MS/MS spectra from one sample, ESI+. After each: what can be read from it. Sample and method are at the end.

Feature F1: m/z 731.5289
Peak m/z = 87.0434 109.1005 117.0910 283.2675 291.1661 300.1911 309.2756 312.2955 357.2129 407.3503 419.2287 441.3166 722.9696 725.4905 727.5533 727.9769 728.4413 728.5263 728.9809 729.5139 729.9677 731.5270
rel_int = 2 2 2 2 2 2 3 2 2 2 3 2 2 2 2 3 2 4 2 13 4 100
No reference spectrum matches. No formula scored well. By mass alone: 117.0910 C6H13O2+, 109.1005 C8H13+, 87.0434 C4H7O2+. RT = 505 s

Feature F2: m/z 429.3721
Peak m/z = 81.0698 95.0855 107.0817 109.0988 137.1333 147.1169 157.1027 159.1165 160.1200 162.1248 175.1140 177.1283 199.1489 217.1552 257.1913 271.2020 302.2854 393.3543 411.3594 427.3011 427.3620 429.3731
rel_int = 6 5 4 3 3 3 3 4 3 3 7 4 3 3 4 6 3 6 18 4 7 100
Ion formula C29H49O2+; adduct and structure open. RT = 501 s

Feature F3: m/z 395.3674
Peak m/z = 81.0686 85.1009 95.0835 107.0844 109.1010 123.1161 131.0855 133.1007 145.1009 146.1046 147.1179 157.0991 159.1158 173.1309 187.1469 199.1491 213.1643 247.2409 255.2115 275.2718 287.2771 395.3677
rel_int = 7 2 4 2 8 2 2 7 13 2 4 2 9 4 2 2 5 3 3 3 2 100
Ion formula probably C29H47+. Class: Steroids and steroid derivatives. RT = 493 s.
Chance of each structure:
  0.19 Ikshusterol, CCC(CCC(C)C1CCC2C3C(O)C=C4CC(O)CCC4(C)C3CCC12C)C(C)C as [M+H-2H2O]+
  0.04 Stigmast-4-ene-3,6-diol, CCC(CCC(C)C1CCC2C3CC(O)C4=CC(O)CCC4(C)C3CCC12C)C(C)C as [M+H-2H2O]+
  0.04 CCC(CCC(C)C1CCC2C3C=CC4=CC=CCC4(C)C3CCC12C)C(C)C as [M+H]+
  0.73 other
Peak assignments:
  85.1009 C6H13+
  107.0844 C8H11+
  109.1010 C8H13+
  123.1161 C9H15+
  131.0855 C10H11+
  133.1007 C10H13+
  145.1009 C11H13+
  159.1158 C12H15+
  187.1469 C14H19+
  213.1643 C16H21+
  247.2409 C18H31+
  275.2718 C20H35+
  395.3677 precursor

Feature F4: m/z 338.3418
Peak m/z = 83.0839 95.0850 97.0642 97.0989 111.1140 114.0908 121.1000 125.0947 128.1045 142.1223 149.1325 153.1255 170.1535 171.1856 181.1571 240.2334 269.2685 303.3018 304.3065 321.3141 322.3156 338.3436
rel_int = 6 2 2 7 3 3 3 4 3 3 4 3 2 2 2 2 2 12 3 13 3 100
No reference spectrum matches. No formula scored well. Precursor loses NH3 to 321.3141. By mass alone: 142.1223 C8H16NO+, 95.0850 C7H11+. RT = 493 s

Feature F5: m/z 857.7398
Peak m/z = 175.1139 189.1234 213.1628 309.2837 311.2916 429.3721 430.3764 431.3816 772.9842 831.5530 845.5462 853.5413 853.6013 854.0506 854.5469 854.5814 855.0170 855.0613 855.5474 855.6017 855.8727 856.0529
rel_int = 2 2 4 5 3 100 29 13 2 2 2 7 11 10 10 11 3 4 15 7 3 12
Ion formula probably C58H97O4+. This scan alone may not settle the call. RT = 505 s

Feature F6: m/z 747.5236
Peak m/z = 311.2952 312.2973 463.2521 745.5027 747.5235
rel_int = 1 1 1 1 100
[M+Na]+ of C38H76O12; a weak lead is CCCCCCCCCCCCCCCCCC(=O)OCCOCCOCCOCCOCCOCCOCCOCCOCCOCCO or something close to it. RT = 475 s.
Chance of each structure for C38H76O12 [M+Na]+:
  0.57 CCCCCCCCCCCCCCCCCC(=O)OCCOCCOCCOCCOCCOCCOCCOCCOCCOCCO
  0.43 other
Peak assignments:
  311.2952 C20H39O2+
  463.2521 C20H40NaO10+
  747.5235 precursor

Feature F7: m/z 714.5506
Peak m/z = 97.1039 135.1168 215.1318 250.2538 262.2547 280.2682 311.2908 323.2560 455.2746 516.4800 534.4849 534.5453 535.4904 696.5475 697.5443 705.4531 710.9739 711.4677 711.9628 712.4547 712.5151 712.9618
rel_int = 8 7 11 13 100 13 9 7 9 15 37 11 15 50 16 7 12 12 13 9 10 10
Ion formula C40H76NO9+; adduct and structure open. RT = 502 s

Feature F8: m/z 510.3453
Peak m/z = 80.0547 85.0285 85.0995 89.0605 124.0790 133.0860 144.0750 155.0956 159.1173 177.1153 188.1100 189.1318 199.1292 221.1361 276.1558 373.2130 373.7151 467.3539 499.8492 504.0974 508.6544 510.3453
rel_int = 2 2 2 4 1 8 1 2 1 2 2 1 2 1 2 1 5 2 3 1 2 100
Ion formula probably C25H54NO5P2+. This scan alone may not settle the call. RT = 486 s

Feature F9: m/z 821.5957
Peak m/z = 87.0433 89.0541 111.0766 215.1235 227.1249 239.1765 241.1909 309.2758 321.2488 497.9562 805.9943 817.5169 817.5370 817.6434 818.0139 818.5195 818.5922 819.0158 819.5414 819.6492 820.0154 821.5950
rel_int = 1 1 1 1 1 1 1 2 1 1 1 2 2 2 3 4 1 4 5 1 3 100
Ion formula probably C42H86NaO13+. This ion alone may not settle the call. RT = 492 s

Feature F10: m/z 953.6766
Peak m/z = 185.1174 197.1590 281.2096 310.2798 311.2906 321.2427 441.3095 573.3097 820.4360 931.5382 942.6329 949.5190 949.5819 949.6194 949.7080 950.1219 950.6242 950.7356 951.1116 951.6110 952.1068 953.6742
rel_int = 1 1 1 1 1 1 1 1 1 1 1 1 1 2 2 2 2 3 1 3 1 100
Ion formula probably C48H98NaO16+. This ion alone may not settle the call. RT = 488 s

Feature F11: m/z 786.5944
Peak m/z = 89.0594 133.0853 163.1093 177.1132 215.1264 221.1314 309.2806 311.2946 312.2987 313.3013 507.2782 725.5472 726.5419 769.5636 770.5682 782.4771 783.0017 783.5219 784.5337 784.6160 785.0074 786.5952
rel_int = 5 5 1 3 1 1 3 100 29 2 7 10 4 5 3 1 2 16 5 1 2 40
Ion formula probably C40H84NO13+. This ion alone may not settle the call. RT = 473 s.
Peak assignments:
  89.0594 C4H9O2+
  133.0853 C6H13O3+
  311.2946 C20H39O2+
  769.5636 C40H81O13+ (loss of NH3)
  786.5952 precursor

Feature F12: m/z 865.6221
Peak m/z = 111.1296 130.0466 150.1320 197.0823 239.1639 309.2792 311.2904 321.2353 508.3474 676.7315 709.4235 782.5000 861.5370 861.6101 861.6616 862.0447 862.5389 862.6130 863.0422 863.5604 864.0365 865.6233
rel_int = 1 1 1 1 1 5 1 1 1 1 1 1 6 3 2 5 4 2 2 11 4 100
Ion formula probably C44H90NaO14+. This ion alone may not settle the call. RT = 490 s

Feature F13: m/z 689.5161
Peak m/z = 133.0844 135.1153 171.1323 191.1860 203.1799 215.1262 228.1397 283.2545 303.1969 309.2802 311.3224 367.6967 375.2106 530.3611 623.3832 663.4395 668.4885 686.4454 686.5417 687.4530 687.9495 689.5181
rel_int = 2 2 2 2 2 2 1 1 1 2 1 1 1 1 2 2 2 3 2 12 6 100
Ion formula C36H74NaO10+; adduct and structure open. This ion alone may not settle the call. RT = 497 s

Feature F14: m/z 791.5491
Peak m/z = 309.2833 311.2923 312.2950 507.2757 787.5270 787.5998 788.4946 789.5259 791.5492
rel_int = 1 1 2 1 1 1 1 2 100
Ion formula C40H80NaO13+; adduct and structure open. This ion alone may not settle the call. RT = 474 s

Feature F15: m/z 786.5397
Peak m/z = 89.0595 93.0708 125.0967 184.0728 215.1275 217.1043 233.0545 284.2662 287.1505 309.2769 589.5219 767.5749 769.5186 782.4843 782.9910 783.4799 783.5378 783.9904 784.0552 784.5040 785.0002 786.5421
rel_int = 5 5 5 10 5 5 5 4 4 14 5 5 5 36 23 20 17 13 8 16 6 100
Ion formula probably C46H77NO7P+. This scan alone may not settle the call. RT = 498 s

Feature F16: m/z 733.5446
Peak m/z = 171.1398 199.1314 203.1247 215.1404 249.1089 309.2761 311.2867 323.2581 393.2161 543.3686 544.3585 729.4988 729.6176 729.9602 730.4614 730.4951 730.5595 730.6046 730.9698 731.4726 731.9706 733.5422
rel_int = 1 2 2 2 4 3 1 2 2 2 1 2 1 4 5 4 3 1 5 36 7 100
Ion formula probably C38H78NaO11+. This ion alone may not settle the call. RT = 496 s

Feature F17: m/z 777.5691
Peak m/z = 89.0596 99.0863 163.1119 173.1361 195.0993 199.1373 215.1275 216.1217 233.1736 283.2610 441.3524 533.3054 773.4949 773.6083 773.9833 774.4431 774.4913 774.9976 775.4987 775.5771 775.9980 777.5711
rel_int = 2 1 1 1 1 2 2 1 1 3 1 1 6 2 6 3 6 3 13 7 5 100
Ion formula C40H82NaO12+; adduct and structure open. This ion alone may not settle the call. RT = 494 s

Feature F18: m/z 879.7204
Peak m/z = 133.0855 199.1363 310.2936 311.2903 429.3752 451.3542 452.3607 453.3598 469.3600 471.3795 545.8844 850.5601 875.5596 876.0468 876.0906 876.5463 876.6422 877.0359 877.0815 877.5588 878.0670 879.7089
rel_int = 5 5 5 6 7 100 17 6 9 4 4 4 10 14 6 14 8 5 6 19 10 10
Ion formula probably C58H96NaO4+. This scan alone may not settle the call. RT = 504 s.
Peak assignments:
  452.3607 C29H49NaO2+•
  879.7089 precursor

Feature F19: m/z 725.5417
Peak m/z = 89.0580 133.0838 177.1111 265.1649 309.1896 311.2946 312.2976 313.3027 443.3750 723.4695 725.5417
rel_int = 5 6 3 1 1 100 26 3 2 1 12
[M+H]+ of C38H76O12; a weak lead is CCCCCCCCCCCCCCCCCC(=O)OCCOCCOCCOCCOCCOCCOCCOCCOCCOCCO or something close to it. RT = 474 s.
Chance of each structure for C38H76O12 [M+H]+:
  0.58 CCCCCCCCCCCCCCCCCC(=O)OCCOCCOCCOCCOCCOCCOCCOCCOCCOCCO
  0.42 other
Peak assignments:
  311.2946 C20H39O2+
  725.5417 precursor

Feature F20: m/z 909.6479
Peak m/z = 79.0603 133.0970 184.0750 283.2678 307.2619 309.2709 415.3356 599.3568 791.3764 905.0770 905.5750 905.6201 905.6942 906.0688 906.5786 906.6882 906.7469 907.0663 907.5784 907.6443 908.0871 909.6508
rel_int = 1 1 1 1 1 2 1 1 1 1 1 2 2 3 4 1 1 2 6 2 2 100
Ion formula probably C46H94NaO15+. This ion alone may not settle the call. RT = 489 s

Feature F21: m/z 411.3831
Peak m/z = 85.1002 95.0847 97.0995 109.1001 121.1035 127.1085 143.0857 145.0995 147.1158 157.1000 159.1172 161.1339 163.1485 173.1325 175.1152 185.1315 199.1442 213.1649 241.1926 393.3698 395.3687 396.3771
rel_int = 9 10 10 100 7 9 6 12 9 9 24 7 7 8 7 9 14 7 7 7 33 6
Ion formula C26H51O3+; adduct and structure open. This scan alone may not settle the call. RT = 493 s.
Chance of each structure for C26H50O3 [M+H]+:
  0.11 4-(oxolan-2-yl)butan-2-yl octadecanoate, CCCCCCCCCCCCCCCCCC(=O)OC(C)CCC1CCCO1
  0.08 6-(oxiran-2-yl)hexyl octadecanoate, CCCCCCCCCCCCCCCCCC(=O)OCCCCCCC1CO1
  0.04 octyl (Z,12R)-12-hydroxyoctadec-9-enoate, CCCCCCCCOC(=O)CCCCCCCC=CCC(O)CCCCCC
  0.77 other
Peak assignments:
  85.1002 C6H13+
  95.0847 C7H11+
  109.1001 C8H13+
  147.1158 C11H15+
  159.1172 C12H15+
  163.1485 C12H19+
  173.1325 C13H17+

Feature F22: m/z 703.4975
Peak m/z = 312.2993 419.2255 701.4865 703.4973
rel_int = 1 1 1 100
Ion formula C36H72NaO11+; adduct and structure open. This scan alone may not settle the call. RT = 474 s
